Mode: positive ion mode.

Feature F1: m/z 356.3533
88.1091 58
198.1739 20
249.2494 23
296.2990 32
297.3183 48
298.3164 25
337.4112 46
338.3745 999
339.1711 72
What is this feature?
Composition C22H46NO2+; not identified further. This scan alone may not settle the call. Some main peaks are unassigned, so the spectrum may be mixed. Eluted at 12.8 min.

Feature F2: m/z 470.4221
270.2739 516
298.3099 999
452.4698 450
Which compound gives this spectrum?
Ion formula probably C28H56NO4+. Eluted at 12.9 min.

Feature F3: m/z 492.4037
270.2438 418 C16H32NO2+
298.2751 999 C18H36NO2+ (C10H19NaO2 lost)
320.2582 21
492.4044 846 C28H55NNaO4+ (precursor)
What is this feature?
Ion formula probably C28H55NNaO4+. Another ion of the same compound would help confirm this. Eluted at 12.8 min.

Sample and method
Organism or sample type: Homo sapiens
Instrument: LTQ Orbitrap Velos
Treatment: GFP plasmid
Material: cells
Time: 48 h
Strain: HEK293T
Study: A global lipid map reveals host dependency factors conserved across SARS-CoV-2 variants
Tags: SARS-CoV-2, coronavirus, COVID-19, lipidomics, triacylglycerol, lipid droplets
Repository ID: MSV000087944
